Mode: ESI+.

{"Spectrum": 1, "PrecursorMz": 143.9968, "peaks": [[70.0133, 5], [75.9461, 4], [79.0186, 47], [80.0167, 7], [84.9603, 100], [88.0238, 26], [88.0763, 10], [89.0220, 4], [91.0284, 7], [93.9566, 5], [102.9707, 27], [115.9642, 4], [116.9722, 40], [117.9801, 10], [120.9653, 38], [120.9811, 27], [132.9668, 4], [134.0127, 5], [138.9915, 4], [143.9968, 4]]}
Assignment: Likely inorganic or metal-containing ion. This scan alone may not settle the call. Confidence 0.78. Eluted at 568 s.

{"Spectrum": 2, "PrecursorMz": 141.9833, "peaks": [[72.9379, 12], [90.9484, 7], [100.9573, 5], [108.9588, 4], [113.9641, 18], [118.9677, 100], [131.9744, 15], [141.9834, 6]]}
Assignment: Likely inorganic or metal-containing ion. Confidence 0.80. Eluted at 569 s.

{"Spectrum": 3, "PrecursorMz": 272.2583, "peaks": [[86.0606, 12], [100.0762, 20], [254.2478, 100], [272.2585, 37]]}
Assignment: Ion C16H34NO2+, likely [M+H]+ of C16H33NO2; structure open. Eluted at 569 s.

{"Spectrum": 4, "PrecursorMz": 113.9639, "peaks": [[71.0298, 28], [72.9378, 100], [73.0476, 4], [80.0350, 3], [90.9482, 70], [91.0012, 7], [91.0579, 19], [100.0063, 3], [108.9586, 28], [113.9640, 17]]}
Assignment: Reads as iron adduct ion (FeC2H4NO+). Confidence 0.97. Eluted at 570 s.

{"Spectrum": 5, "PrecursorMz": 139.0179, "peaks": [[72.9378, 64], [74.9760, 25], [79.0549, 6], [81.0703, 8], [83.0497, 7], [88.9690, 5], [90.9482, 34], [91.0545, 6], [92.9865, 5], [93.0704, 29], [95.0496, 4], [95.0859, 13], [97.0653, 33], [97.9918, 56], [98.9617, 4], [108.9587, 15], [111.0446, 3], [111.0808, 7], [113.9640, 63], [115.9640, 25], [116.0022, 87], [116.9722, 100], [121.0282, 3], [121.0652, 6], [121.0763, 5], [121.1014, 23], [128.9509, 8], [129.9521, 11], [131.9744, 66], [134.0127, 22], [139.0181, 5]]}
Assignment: Likely inorganic or metal-containing ion. Confidence 0.80. Eluted at 570 s.

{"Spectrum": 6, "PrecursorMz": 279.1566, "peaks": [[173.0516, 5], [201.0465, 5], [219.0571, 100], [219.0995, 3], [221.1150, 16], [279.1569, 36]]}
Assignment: Ion formula probably C14H24NaO4+. This scan alone may not settle the call. Eluted at 571 s.

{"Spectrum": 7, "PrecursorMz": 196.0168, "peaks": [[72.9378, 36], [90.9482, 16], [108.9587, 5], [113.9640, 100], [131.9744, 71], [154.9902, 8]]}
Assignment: Likely inorganic or metal-containing ion. Confidence 0.80. Eluted at 571 s.

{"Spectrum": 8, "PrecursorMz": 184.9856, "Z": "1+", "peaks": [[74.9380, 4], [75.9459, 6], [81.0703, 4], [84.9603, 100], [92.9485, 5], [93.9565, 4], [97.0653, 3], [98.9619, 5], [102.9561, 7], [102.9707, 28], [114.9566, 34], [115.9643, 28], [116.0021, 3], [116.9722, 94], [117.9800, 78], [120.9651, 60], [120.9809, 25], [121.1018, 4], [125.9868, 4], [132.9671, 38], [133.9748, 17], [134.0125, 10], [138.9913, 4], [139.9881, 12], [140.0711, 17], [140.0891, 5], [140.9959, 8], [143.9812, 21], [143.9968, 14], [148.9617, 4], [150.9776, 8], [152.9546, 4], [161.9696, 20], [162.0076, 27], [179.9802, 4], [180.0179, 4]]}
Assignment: Likely inorganic or metal-containing ion. Confidence 0.80. Eluted at 573 s.

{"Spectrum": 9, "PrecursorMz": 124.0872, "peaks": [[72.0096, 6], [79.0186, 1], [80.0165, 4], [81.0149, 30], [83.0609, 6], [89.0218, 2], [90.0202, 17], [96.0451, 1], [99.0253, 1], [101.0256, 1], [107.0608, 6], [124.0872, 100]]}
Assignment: Ion formula probably C6H10N3+. Eluted at 575 s.

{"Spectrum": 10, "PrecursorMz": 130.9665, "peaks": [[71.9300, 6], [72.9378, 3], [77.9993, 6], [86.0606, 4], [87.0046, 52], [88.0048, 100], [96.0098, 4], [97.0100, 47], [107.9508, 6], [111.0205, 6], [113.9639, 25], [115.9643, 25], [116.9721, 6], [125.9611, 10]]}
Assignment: Reads as iron adduct ion (FeC2H5NO2+). This scan alone may not settle the call. Confidence 0.95. Eluted at 575 s.

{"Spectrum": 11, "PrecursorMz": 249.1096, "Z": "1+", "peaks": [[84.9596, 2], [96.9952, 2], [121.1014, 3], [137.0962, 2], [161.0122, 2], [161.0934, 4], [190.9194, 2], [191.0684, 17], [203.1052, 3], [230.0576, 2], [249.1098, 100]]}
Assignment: Ion C12H18NaO4+, likely [M+Na]+ of C12H18O4; structure open. This scan alone may not settle the call. Confidence 0.90. Eluted at 576 s.
Annotated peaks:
- 249.1098 precursor
- 203.1052 C11H16NaO2+ loss of CH2O2
- 191.0684 C9H12NaO3+ loss of C3H6O
- 161.0934 C9H14NaO+ loss of C3H4O3
- 137.0962 C9H13O+
- 121.1014 C9H13+

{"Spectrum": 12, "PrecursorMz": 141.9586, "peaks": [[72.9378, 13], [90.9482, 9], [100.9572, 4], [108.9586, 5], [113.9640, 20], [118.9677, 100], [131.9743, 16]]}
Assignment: Reads as chromium adduct ion (CrC2H4NO3+). Confidence 0.67. Eluted at 577 s.

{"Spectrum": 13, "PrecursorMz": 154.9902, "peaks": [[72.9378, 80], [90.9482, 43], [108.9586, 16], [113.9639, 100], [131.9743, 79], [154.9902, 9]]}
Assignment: Likely inorganic or metal-containing ion. Confidence 0.80. Eluted at 577 s.

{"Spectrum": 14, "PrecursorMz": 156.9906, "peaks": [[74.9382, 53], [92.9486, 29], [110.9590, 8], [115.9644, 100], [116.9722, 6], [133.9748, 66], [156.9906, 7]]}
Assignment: Likely inorganic or metal-containing ion. Confidence 0.80. Eluted at 578 s.

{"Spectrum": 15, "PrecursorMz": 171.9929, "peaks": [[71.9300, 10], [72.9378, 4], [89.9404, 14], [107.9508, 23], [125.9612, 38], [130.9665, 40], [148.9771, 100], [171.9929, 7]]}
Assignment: Likely inorganic or metal-containing ion. Confidence 0.80. Eluted at 579 s.

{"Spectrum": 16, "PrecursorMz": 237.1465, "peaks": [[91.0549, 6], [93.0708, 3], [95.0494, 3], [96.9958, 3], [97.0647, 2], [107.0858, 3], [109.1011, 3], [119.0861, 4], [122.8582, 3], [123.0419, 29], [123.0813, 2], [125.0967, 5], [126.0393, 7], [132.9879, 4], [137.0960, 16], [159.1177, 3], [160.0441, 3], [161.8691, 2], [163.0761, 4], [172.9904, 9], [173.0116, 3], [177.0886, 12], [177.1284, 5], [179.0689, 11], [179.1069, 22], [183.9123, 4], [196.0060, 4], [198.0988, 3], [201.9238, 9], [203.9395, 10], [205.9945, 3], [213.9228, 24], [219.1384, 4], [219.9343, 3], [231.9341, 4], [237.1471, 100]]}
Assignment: Not annotated. Eluted at 579 s.

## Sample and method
Acquired on: Q Exactive
Sample: run type: blank
Dataset: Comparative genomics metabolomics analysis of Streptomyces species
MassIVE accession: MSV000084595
